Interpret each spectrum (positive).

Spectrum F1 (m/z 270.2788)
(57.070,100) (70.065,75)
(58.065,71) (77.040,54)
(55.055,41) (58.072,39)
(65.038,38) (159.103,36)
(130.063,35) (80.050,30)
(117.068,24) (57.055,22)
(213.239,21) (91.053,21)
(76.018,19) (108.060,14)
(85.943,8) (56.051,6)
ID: Ion C17H36NO+, likely [M+H]+ of C17H35NO; structure open. (p = 0.88). tR 421 s.
Structure candidates for C17H35NO [M+H]+, most likely first: 4-tridecylmorpholine, CCCCCCCCCCCCCN1CCOCC1 (46%); other (54%)
Annotated peaks: 70.065 = C4H8N+; 65.038 = C5H5+; 58.065 = C3H8N+; 57.070 = C4H9+; 55.055 = C4H7+

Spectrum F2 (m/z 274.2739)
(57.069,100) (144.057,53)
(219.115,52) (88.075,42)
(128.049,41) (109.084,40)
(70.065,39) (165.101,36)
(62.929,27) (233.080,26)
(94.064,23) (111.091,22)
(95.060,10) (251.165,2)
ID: Ion C16H36NO2+, likely [M+H]+ of C16H35NO2; structure open. tR 415 s.

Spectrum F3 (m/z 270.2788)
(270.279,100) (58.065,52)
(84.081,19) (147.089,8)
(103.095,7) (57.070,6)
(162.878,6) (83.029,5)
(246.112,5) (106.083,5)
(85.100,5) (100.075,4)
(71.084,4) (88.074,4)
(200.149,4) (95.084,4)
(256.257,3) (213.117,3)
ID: Ion C17H36NO+, likely [M+H]+ of C17H35NO; structure open. (p = 0.79). tR 418 s.
Annotated peaks: 270.279 = C17H36NO+ (precursor); 100.075 = C5H10NO+ loss of C12H26; 85.100 = C6H13+ loss of C11H23NO; 84.081 = C5H10N+ loss of C12H26O; 58.065 = C3H8N+; 57.070 = C4H9+

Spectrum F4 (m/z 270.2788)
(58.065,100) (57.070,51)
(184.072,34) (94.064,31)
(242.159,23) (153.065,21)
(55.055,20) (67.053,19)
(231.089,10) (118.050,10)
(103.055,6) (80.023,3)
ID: Fragments with one fitting formula: 58.065 C3H8N+, 57.070 C4H9+, 55.055 C4H7+. tR 419 s.

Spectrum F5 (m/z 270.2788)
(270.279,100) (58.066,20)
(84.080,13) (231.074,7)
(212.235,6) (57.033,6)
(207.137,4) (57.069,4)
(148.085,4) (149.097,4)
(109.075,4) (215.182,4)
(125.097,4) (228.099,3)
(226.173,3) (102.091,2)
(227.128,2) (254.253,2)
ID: Ion formula probably C17H36NO+. (p = 0.78). tR 423 s.
Annotated peaks: 270.279 = C17H36NO+ (precursor); 102.091 = C5H12NO+ loss of C12H24; 84.080 = C5H10N+ loss of C12H26O; 58.066 = C3H8N+; 57.069 = C4H9+; 57.033 = C3H5O+

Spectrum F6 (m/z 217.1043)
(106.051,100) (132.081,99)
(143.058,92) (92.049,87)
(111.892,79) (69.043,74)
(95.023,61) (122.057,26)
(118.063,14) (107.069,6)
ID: Fragments with one fitting formula: 95.023 C4H3N2O+, 92.049 C6H6N+. tR 420 s.

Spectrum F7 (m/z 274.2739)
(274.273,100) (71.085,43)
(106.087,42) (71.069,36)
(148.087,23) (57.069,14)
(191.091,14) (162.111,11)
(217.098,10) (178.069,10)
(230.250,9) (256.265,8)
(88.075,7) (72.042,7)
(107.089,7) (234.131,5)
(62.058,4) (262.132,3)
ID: Ion C16H36NO2+, likely [M+H]+ of C16H35NO2; structure open. tR 417 s.

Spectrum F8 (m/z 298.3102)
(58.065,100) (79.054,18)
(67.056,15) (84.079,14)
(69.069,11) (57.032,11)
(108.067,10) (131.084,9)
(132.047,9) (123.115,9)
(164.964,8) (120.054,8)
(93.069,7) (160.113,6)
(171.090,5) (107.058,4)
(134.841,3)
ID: Ion C19H40NO+, likely [M+H]+ of C19H39NO; structure open. (p = 0.80). tR 421 s.
Annotated peaks: 93.069 = C7H9+; 79.054 = C6H7+; 69.069 = C5H9+; 58.065 = C3H8N+

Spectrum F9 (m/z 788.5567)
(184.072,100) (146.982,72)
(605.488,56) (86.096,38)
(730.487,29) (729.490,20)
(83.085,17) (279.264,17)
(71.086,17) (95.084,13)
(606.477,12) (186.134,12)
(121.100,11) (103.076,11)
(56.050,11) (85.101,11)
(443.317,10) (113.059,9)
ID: Ion formula probably C44H80NNaO7P+. Class: Glycerophospholipids. (p = 0.57). tR 418 s.
Annotated peaks: 730.487 = C41H72NaO7P+•; 443.317 = C28H43O4+; 146.982 = C2H5NaO4P+; 103.076 = C5H11O2+; 86.096 = C5H12N+; 85.101 = C6H13+; 83.085 = C6H11+; 71.086 = C5H11+; 56.050 = C3H6N+

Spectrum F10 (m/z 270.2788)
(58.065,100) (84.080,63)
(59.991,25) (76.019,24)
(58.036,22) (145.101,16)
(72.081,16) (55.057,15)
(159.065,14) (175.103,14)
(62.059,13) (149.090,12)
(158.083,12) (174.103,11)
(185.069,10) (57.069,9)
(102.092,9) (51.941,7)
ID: Ion C17H36NO+, likely [M+H]+ of C17H35NO; structure open. (p = 0.73). tR 420 s.
Annotated peaks: 102.092 = C5H12NO+ loss of C12H24; 84.080 = C5H10N+ loss of C12H26O; 72.081 = C4H10N+ loss of C13H26O; 62.059 = C2H8NO+; 58.065 = C3H8N+; 57.069 = C4H9+

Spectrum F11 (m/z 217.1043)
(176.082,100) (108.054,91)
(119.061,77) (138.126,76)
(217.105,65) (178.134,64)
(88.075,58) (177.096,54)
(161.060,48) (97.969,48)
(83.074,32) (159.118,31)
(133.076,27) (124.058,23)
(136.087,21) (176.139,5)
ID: Fragments with one fitting formula: 133.076 C8H9N2+, 88.075 C4H10NO+. tR 416 s.

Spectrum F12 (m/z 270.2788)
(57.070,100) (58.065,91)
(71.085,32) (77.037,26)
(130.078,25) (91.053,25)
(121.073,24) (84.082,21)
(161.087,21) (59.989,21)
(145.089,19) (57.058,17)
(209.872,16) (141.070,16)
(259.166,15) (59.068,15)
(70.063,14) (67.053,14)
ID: Ion formula probably C17H36NO+. tR 422 s.

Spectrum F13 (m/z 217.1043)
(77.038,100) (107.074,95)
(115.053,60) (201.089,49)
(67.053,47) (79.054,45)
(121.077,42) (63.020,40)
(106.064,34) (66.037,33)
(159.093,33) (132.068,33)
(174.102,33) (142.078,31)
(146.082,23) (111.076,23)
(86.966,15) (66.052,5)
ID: Fragments with one fitting formula: 106.064 C7H8N+, 79.054 C6H7+, 77.038 C6H5+. tR 416 s.

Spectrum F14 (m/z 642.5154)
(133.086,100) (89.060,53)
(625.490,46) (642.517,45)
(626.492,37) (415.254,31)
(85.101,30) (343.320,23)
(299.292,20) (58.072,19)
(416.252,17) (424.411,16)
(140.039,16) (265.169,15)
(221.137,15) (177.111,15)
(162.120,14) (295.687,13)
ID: Ion C33H72NO10+, likely [M+NH4]+ of C33H68O10; structure open. (p = 0.88). tR 421 s.
Structure candidates for C33H68O10 [M+NH4]+, most likely first: CCCCCCCCCCCCCCCOCCOCCOCCOCCOCCOCCOCCOCCOCCO (38%); CCCCCCCCCCCCCOCC(CC)OCCOCCOCCOCCOCCOCCOCCOCCO (7%); other (55%)
Annotated peaks: 642.517 = C33H72NO10+ (precursor); 625.490 = C33H69O10+ loss of NH3; 415.254 = C18H39O10+; 343.320 = C21H43O3+; 221.137 = C10H21O5+; 133.086 = C6H13O3+; 89.060 = C4H9O2+; 85.101 = C6H13+

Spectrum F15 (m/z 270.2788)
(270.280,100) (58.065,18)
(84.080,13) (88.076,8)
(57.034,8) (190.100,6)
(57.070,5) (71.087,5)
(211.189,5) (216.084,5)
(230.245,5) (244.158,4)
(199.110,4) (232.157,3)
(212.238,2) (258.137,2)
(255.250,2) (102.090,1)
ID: Ion C17H36NO+, likely [M+H]+ of C17H35NO; structure open. (p = 0.88). tR 420 s.
Structure candidates for C17H35NO [M+H]+, most likely first: 4-tridecylmorpholine, CCCCCCCCCCCCCN1CCOCC1 (30%); 4-(10-methyldodecyl)morpholine, CCC(C)CCCCCCCCCN1CCOCC1 (6%); 4-(11-methyldodecyl)morpholine, CC(C)CCCCCCCCCCN1CCOCC1 (6%); other (58%)
Annotated peaks: 270.280 = C17H36NO+ (precursor); 212.238 = C14H30N+ loss of C3H6O; 102.090 = C5H12NO+ loss of C12H24; 88.076 = C4H10NO+ loss of C13H26; 84.080 = C5H10N+ loss of C12H26O; 58.065 = C3H8N+; 57.070 = C4H9+; 57.034 = C3H5O+

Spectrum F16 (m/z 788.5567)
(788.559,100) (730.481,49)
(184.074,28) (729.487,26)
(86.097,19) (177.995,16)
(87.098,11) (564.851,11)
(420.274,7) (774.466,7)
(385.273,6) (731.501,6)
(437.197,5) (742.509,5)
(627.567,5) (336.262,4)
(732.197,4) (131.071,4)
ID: Probably PC O-36:5, C44H80NO7P, as [M+Na]+. (p = 0.74). tR 423 s.
Annotated peaks: 788.559 = C44H80NNaO7P+ (precursor); 730.481 = C40H70NNaO7P+ loss of C4H10; 131.071 = C6H11O3+; 86.097 = C5H12N+

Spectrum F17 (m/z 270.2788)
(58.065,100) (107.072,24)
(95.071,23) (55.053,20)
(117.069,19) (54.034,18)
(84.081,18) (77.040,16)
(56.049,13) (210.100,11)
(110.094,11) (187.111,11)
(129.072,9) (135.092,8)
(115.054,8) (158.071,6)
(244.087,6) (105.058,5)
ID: Ion formula C17H36NO+; adduct and structure open. A better scan would help confirm this. (p = 0.98). tR 416 s.
Annotated peaks: 84.081 = C5H10N+ loss of C12H26O; 58.065 = C3H8N+; 56.049 = C3H6N+; 54.034 = C3H4N+

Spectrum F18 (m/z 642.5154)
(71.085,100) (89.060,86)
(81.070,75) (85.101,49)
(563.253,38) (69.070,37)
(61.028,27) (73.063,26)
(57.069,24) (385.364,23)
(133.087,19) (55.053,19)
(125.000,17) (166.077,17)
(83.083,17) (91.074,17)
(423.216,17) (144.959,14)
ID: Ion formula probably C33H72NO10+. (p = 0.53). tR 421 s.
Annotated peaks: 166.077 = C13H10+•; 133.087 = C6H13O3+; 91.074 = C4H11O2+; 89.060 = C4H9O2+; 85.101 = C6H13+; 81.070 = C6H9+; 71.085 = C5H11+; 69.070 = C5H9+; 61.028 = C2H5O2+; 57.069 = C4H9+

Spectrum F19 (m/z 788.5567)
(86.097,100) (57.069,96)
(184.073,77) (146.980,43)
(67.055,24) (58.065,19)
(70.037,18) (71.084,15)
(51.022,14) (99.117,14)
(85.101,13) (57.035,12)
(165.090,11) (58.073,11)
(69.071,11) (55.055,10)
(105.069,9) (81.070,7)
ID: A weak lead: PC O-36:5, C44H80NO7P, [M+Na]+. (p = 0.53). tR 418 s.
Annotated peaks: 165.090 = C10H13O2+; 105.069 = C8H9+; 99.117 = C7H15+; 86.097 = C5H12N+; 85.101 = C6H13+; 81.070 = C6H9+; 67.055 = C5H7+; 58.065 = C3H8N+; 57.069 = C4H9+; 55.055 = C4H7+; 51.022 = C4H3+

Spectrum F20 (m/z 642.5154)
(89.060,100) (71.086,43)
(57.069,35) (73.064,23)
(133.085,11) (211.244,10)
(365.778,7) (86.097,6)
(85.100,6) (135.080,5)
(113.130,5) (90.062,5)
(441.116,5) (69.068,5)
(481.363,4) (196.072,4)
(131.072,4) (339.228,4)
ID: Tentatively CCCCCCCCCCCCCCCOCCOCCOCCOCCOCCOCCOCCOCCOCCO or a related isomer (C33H68O10, [M+NH4]+). Class: Organooxygen compounds. (p = 0.54). tR 421 s.
Structure candidates for C33H68O10 [M+NH4]+, most likely first: CCCCCCCCCCCCCCCOCCOCCOCCOCCOCCOCCOCCOCCOCCO (54%); other (46%)
Annotated peaks: 135.080 = C9H11O+; 133.085 = C6H13O3+; 89.060 = C4H9O2+; 73.064 = C4H9O+; 71.086 = C5H11+; 57.069 = C4H9+

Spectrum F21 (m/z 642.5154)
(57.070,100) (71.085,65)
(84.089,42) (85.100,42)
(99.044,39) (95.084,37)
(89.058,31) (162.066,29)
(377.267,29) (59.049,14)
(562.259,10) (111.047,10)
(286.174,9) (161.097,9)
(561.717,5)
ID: Ion C33H72NO10+, likely [M+NH4]+ of C33H68O10; structure open. A better scan would help confirm this. (p = 0.84). tR 422 s.
Structure candidates for C33H68O10 [M+NH4]+, most likely first: CCCCCCCCCCCCCCCOCCOCCOCCOCCOCCOCCOCCOCCOCCO (30%); CCCCCCCCCCCCCOCCCCOCCOCCOCCOCCOCCOCCOCCOCCO (5%); CCCCCCCCOCCOCCOCCOCCOCCOCCOCCOCCOCCOCCCCCCC (4%); other (61%)
Annotated peaks: 162.066 = C10H10O2+•; 99.044 = C5H7O2+; 71.085 = C5H11+; 59.049 = C3H7O+; 57.070 = C4H9+

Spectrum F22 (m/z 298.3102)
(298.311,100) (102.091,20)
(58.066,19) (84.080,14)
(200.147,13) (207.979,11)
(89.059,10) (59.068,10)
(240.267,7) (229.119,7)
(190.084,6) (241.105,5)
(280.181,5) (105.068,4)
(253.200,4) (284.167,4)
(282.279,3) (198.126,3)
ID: Ion formula C19H40NO+; adduct and structure open. tR 423 s.

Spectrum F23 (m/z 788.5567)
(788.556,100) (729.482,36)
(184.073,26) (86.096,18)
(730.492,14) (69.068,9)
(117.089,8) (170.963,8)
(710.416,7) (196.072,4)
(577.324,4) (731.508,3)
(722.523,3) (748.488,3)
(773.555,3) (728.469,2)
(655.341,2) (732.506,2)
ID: Ion C44H80NNaO7P+, likely [M+Na]+ of C44H80NO7P; structure open. Class: Glycerophospholipids. (p = 0.74). tR 418 s.
Annotated peaks: 788.556 = C44H80NNaO7P+ (precursor); 730.492 = C41H72NaO7P+•; 729.482 = C41H71NaO7P+ loss of C3H9N; 577.324 = C30H51NaO7P+; 86.096 = C5H12N+

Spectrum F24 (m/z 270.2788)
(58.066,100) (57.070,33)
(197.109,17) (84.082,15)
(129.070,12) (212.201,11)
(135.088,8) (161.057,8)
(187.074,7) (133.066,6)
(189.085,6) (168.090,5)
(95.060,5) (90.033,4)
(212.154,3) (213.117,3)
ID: Ion C17H36NO+, likely [M+H]+ of C17H35NO; structure open. A better scan would help confirm this. (p = 0.75). tR 423 s.
Annotated peaks: 212.201 = C13H26NO+ loss of C4H10; 84.082 = C5H10N+ loss of C12H26O; 58.066 = C3H8N+; 57.070 = C4H9+

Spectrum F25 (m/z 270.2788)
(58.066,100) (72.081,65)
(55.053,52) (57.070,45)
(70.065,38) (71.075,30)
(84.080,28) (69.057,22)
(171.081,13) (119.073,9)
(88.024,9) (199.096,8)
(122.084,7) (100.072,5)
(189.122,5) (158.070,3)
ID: Ion formula probably C17H36NO+. A better scan would help confirm this. (p = 0.89). tR 416 s.
Annotated peaks: 84.080 = C5H10N+ loss of C12H26O; 72.081 = C4H10N+ loss of C13H26O; 70.065 = C4H8N+; 58.066 = C3H8N+; 57.070 = C4H9+; 55.053 = C4H7+

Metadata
Sample origin: Tunicata
Acquired on: 6545 Q-TOF LC/MS
Preparation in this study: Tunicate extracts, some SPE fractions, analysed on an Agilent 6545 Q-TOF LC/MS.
Method: Agilent 6545 Q-TOF LC/MS
Material: tunicate
Dataset: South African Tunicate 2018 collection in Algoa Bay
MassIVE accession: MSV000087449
